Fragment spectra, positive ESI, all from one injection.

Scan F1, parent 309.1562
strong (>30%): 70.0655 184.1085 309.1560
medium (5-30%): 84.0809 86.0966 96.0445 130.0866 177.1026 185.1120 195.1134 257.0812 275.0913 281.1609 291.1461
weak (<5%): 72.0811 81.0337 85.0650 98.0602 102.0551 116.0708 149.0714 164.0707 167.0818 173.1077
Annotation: C14H21N4O4+; most likely C14H20N4O4 as [M+H]+. No structure assigned. Estimated probability 0.72. Retention 1.9 min.
Assigned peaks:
- 70.0655: C4H8N+
- 84.0809: C5H10N+
- 86.0966: C5H12N+
- 96.0445: C5H6NO+
- 102.0551: C4H8NO2+
- 130.0866: C6H12NO2+ (loss of C8H9N3O2)
- 164.0707: C9H10NO2+ (loss of C5H11N3O2)
- 177.1026: C10H13N2O+ (loss of C4H8N2O3)
- 184.1085: C8H14N3O2+ (loss of C6H7NO2)
- 195.1134: C10H15N2O2+ (loss of C4H6N2O2)
- 281.1609: C13H21N4O3+ (loss of CO)
- 291.1461: C14H19N4O3+ (loss of H2O)
- 309.1560: C14H21N4O4+ (precursor)
Ranked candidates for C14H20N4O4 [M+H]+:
- O=C1NCC(=O)N2CCCC2C(=O)NCC(=O)N2CCCC12, p=0.26
- O=C1CNC(=O)C2CCCN2C(=O)C2CCCN2C(=O)CN1 (in silico), p=0.08
- something else, p=0.66

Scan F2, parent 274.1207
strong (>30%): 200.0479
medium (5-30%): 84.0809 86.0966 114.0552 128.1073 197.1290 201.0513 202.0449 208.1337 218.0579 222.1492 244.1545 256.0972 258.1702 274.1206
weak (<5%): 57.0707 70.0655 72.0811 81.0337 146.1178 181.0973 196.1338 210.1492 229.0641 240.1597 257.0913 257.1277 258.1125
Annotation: Candidate ion formulas, none certain: C12H21NO4P+ 0.54; C13H21ClNO3+ 0.09. Under C12H21NO4P+: fragment formulas: 218.0579 C8H13NO4P+, 200.0479 C8H11NO3P+, 128.1073 C7H14NO+, 86.0966 C5H12N+, 84.0809 C5H10N+, 81.0337 C5H5O+, 72.0811 C4H10N+, 70.0655 C4H8N+. Retention 2.1 min.

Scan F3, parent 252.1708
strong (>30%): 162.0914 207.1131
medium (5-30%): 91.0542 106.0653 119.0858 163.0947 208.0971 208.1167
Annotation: Candidate ion formulas, none certain: C13H22N3O2+ 0.78. The first would be C13H21N3O2 as [M+H]+. Under C13H22N3O2+: assigned ions: 207.1131 C11H15N2O2+, 162.0914 C10H12NO+, 119.0858 C9H11+, 106.0653 C7H8N+, 91.0542 C7H7+. Mass differences fit C2H7N to 207.1131. Retention 1.9 min.

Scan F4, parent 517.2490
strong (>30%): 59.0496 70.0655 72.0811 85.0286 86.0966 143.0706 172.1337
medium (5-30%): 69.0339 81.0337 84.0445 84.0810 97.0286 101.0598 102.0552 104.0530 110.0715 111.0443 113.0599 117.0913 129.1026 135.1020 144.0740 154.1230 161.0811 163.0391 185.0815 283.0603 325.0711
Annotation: Candidate ion formulas, none certain: C26H37N4O5S+ 0.08. Low-mass fragments fit 172.1337 C9H18NO2+, 161.0811 C7H13O4+, 154.1230 C9H16NO+, 143.0706 C7H11O3+, 135.1020 C6H15O3+, 129.1026 C6H13N2O+, 117.0913 C6H13O2+, 113.0599 C6H9O2+, 111.0443 C6H7O2+, 110.0715 C5H8N3+, 102.0552 C4H8NO2+, 101.0598 C5H9O2+, 97.0286 C5H5O2+, 86.0966 C5H12N+, 85.0286 C4H5O2+, 84.0810 C5H10N+, 84.0445 C4H6NO+, 81.0337 C5H5O+, 72.0811 C4H10N+, 70.0655 C4H8N+, 69.0339 C4H5O+, 59.0496 C3H7O+. Retention 2.1 min.

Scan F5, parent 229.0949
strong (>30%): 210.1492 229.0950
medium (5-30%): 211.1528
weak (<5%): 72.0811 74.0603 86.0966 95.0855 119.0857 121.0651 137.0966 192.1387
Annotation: Composition C11H14N2NaO2+; not identified further. This ion alone may not settle the call. Retention 1.9 min.

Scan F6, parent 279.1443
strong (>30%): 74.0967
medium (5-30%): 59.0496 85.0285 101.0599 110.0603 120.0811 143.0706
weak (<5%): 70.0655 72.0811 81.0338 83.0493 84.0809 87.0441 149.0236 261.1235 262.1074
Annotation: Low-mass fragments fit 143.0706 C7H11O3+, 120.0811 C8H10N+, 110.0603 C6H8NO+, 101.0599 C5H9O2+, 85.0285 C4H5O2+, 74.0967 C4H12N+, 59.0496 C3H7O+. Retention 1.8 min.

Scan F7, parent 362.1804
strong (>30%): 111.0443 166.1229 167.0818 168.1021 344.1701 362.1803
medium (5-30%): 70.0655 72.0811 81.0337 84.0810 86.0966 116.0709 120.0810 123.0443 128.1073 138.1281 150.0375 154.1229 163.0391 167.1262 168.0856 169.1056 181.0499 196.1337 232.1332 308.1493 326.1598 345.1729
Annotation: C16H28NO8+; most likely C16H27NO8 as [M+H]+. No structure assigned. Estimated probability 0.81. Retention 2.1 min.
Assigned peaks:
- 70.0655: C4H8N+
- 72.0811: C4H10N+
- 81.0337: C5H5O+
- 84.0810: C5H10N+
- 86.0966: C5H12N+
- 111.0443: C6H7O2+
- 116.0709: C5H10NO2+
- 120.0810: C8H10N+
- 123.0443: C7H7O2+
- 128.1073: C7H14NO+
- 138.1281: C9H16N+
- 154.1229: C9H16NO+
- 163.0391: C9H7O3+ (loss of C7H21NO5)
- 166.1229: C10H16NO+ (loss of C6H12O7)
- 168.1021: C9H14NO2+ (loss of C7H14O6)
- 181.0499: C9H9O4+ (loss of C7H19NO4)
- 196.1337: C11H18NO2+ (loss of C5H10O6)
- 232.1332: C14H18NO2+ (loss of C2H10O6)
- 308.1493: C16H22NO5+ (loss of 3 H2O)
- 326.1598: C16H24NO6+ (loss of 2 H2O)
- 344.1701: C16H26NO7+ (loss of H2O)
- 362.1803: C16H28NO8+ (precursor)

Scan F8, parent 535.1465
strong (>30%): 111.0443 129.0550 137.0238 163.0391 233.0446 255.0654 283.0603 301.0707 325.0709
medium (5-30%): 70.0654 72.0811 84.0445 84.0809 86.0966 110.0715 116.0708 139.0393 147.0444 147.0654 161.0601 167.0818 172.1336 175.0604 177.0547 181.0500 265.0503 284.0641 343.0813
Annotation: Candidate ion formulas, none certain: C26H23N4O9+ 0.20. Low-mass fragments fit 172.1336 C9H18NO2+, 167.0818 C8H11N2O2+, 147.0654 C6H11O4+, 139.0393 C7H7O3+, 129.0550 C6H9O3+, 116.0708 C5H10NO2+, 111.0443 C6H7O2+, 110.0715 C5H8N3+, 86.0966 C5H12N+, 84.0809 C5H10N+, 84.0445 C4H6NO+, 72.0811 C4H10N+, 70.0654 C4H8N+. Retention 2.2 min.

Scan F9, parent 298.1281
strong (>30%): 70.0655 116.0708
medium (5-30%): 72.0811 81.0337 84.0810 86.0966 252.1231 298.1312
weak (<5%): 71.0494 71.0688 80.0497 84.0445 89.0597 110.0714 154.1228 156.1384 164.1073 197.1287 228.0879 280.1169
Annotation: C14H20NO6+; most likely C14H19NO6 as [M+H]+. No structure assigned. Estimated probability 0.90. Retention 2.0 min.
Assigned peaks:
- 70.0655: C4H8N+
- 72.0811: C4H10N+
- 80.0497: C5H6N+
- 81.0337: C5H5O+
- 84.0810: C5H10N+
- 86.0966: C5H12N+
- 89.0597: C4H9O2+
- 116.0708: C5H10NO2+ (loss of C9H10O4)
- 154.1228: C9H16NO+ (loss of C5H4O5)
- 164.1073: C10H14NO+ (loss of C4H6O5)
- 252.1231: C13H18NO4+ (loss of CH2O2)
- 298.1312: C14H20NO6+ (precursor)

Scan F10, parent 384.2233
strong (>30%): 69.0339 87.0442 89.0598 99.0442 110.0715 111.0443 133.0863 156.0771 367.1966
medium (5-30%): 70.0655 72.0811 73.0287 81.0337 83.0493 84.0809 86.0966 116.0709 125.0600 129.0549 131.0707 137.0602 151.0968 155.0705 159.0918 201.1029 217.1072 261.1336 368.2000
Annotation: C16H34NO9+; most likely C16H30O9 as [M+NH4]+. No structure assigned. Estimated probability 0.80. Retention 2.2 min.
Assigned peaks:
- 69.0339: C4H5O+
- 73.0287: C3H5O2+
- 81.0337: C5H5O+
- 83.0493: C5H7O+
- 87.0442: C4H7O2+
- 89.0598: C4H9O2+
- 99.0442: C5H7O2+
- 111.0443: C6H7O2+
- 125.0600: C7H9O2+
- 129.0549: C6H9O3+
- 131.0707: C6H11O3+
- 133.0863: C6H13O3+
- 137.0602: C8H9O2+
- 151.0968: C6H15O4+
- 155.0705: C8H11O3+
- 367.1966: C16H31O9+ (loss of NH3)
Ranked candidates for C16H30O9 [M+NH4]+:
- OCCOCCOCCOC=COC=COCCOCCOCCO, p=0.26
- something else, p=0.74

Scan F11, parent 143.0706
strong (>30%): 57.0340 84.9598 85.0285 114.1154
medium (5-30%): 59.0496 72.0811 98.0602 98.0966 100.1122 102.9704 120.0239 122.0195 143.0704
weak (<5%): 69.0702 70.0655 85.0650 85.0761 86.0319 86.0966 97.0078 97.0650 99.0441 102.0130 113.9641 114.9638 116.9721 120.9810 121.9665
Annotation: Ion formula probably C7H11O3+. This spectrum alone may not be enough to confirm it. Some main peaks are unassigned, so the spectrum may be mixed. Retention 2.0 min.

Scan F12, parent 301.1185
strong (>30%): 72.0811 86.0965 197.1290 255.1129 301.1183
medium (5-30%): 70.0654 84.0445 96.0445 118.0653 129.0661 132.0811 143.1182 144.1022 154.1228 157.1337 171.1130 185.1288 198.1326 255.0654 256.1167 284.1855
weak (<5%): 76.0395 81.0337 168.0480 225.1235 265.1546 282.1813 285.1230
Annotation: Ion formula probably C16H17N2O4+. Retention 2.1 min.

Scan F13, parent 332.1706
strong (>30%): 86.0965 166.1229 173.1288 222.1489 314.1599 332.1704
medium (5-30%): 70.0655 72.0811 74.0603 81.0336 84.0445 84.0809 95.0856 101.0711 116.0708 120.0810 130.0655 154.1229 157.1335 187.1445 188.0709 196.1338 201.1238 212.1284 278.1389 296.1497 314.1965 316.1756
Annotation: Ion formula probably C15H26NO7+. Estimated probability 0.79. Retention 2.0 min.
Assigned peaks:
- 70.0655: C4H8N+
- 72.0811: C4H10N+
- 74.0603: C3H8NO+
- 81.0336: C5H5O+
- 84.0445: C4H6NO+
- 84.0809: C5H10N+
- 86.0965: C5H12N+
- 95.0856: C7H11+
- 116.0708: C5H10NO2+
- 120.0810: C8H10N+
- 130.0655: C9H8N+
- 154.1229: C9H16NO+ (loss of C6H10O6)
- 166.1229: C10H16NO+ (loss of C5H10O6)
- 196.1338: C11H18NO2+ (loss of C4H8O5)
- 212.1284: C11H18NO3+ (loss of C4H8O4)
- 222.1489: C13H20NO2+ (loss of C2H6O5)
- 278.1389: C15H20NO4+ (loss of 3 H2O)
- 296.1497: C15H22NO5+ (loss of 2 H2O)
- 314.1599: C15H24NO6+ (loss of H2O)
- 332.1704: C15H26NO7+ (precursor)

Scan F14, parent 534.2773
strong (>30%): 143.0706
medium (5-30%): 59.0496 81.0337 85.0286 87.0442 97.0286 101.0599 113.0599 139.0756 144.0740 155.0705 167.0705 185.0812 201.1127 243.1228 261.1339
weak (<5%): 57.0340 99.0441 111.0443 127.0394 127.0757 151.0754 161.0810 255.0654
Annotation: Ion formula probably C21H44NO14+. Estimated probability 0.66. Retention 1.8 min.
Assigned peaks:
- 57.0340: C3H5O+
- 59.0496: C3H7O+
- 81.0337: C5H5O+
- 85.0286: C4H5O2+
- 87.0442: C4H7O2+
- 97.0286: C5H5O2+
- 99.0441: C5H7O2+
- 101.0599: C5H9O2+
- 113.0599: C6H9O2+
- 127.0394: C6H7O3+
- 139.0756: C8H11O2+
- 143.0706: C7H11O3+
- 155.0705: C8H11O3+
- 161.0810: C7H13O4+
- 167.0705: C9H11O3+
- 185.0812: C9H13O4+
- 201.1127: C10H17O4+
- 243.1228: C12H19O5+
- 261.1339: C12H21O6+

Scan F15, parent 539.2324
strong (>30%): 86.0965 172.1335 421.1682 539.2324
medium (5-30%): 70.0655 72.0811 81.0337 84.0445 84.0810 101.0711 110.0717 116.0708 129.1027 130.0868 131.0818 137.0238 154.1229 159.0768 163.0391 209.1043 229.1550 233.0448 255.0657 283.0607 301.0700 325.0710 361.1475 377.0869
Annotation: Candidate ion formulas, none certain: C28H35N4O5S+ 0.26. Low-mass fragments fit 172.1335 C9H18NO2+, 159.0768 C6H11N2O3+, 154.1229 C9H16NO+, 131.0818 C5H11N2O2+, 130.0868 C6H12NO2+, 129.1027 C6H13N2O+, 116.0708 C5H10NO2+, 110.0717 C5H8N3+, 101.0711 C4H9N2O+, 86.0965 C5H12N+, 84.0810 C5H10N+, 84.0445 C4H6NO+, 81.0337 C5H5O+, 72.0811 C4H10N+, 70.0655 C4H8N+. Retention 2.0 min.

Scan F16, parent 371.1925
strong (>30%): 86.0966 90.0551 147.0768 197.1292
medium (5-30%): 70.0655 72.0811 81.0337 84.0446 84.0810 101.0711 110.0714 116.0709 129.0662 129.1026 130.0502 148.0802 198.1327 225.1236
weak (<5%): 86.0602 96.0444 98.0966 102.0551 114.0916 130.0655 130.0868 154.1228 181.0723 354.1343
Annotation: Ion formula probably C16H27N4O6+. This ion alone may not settle the call. Estimated probability 0.53. Retention 2.2 min.
Assigned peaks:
- 70.0655: C4H8N+
- 72.0811: C4H10N+
- 81.0337: C5H5O+
- 84.0446: C4H6NO+
- 84.0810: C5H10N+
- 86.0602: C4H8NO+
- 86.0966: C5H12N+
- 90.0551: C3H8NO2+
- 96.0444: C5H6NO+
- 101.0711: C4H9N2O+
- 102.0551: C4H8NO2+
- 110.0714: C5H8N3+
- 114.0916: C6H12NO+
- 116.0709: C5H10NO2+
- 129.0662: C5H9N2O2+
- 129.1026: C6H13N2O+
- 130.0502: C5H8NO3+
- 130.0868: C6H12NO2+
- 147.0768: C5H11N2O3+
- 197.1292: C10H17N2O2+ (loss of C6H10N2O4)
- 225.1236: C11H17N2O3+ (loss of C5H10N2O3)

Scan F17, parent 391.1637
strong (>30%): 149.0236
medium (5-30%): 57.0704 70.0655 71.0859 72.0811 81.0337 84.0446 84.0810 86.0966 102.0552 114.0664 116.0709 120.0811 150.0271 163.0391 167.0343 245.0924 276.0977 374.2177 391.1602
weak (<5%): 110.0714 148.0608 154.1231 166.1228 181.0727 203.0825 229.1298 355.1858
Annotation: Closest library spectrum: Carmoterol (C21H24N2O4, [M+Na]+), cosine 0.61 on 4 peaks; too weak to name it. Low-mass fragments fit 120.0811 C8H10N+, 116.0709 C5H10NO2+, 114.0664 C4H8N3O+, 102.0552 C4H8NO2+, 86.0966 C5H12N+, 84.0810 C5H10N+, 84.0446 C4H6NO+, 81.0337 C5H5O+, 72.0811 C4H10N+, 71.0859 C5H11+, 70.0655 C4H8N+, 57.0704 C4H9+. Retention 2.1 min.

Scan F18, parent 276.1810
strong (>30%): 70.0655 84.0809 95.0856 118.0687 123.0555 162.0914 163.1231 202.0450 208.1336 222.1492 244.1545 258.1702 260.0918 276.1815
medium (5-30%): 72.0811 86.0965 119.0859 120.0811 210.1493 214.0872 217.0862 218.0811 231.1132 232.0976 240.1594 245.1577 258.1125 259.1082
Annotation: Ion formula probably C13H26NO5+. Estimated probability 0.55. Retention 2.1 min.
Assigned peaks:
- 70.0655: C4H8N+
- 72.0811: C4H10N+
- 84.0809: C5H10N+ (loss of C8H16O5)
- 86.0965: C5H12N+ (loss of C8H14O5)
- 95.0856: C7H11+ (loss of C6H15NO5)
- 119.0859: C9H11+ (loss of C4H15NO5)
- 120.0811: C8H10N+ (loss of C5H16O5)
- 162.0914: C10H12NO+ (loss of C3H14O4)
- 208.1336: C12H18NO2+ (loss of CH8O3)
- 210.1493: C12H20NO2+ (loss of CH6O3)
- 222.1492: C13H20NO2+ (loss of 3 H2O)
- 240.1594: C13H22NO3+ (loss of 2 H2O)
- 244.1545: C12H22NO4+ (loss of CH4O)
- 258.1702: C13H24NO4+ (loss of H2O)
- 276.1815: C13H26NO5+ (precursor)

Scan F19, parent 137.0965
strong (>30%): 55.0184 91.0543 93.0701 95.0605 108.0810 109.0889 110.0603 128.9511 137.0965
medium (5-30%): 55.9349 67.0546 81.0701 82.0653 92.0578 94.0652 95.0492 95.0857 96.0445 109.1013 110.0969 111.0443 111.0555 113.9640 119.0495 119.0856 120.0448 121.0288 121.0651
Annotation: Ion formula probably C9H13O+. Possibly formed in the source. Retention 1.9 min.

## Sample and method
Species: Homo sapiens
Instrument: Q Exactive
Preparation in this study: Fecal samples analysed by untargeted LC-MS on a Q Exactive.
Clinical group: inflammatory bowel disease
Material: feces
Study: IBD Stool Samples Metabolomics
Accession: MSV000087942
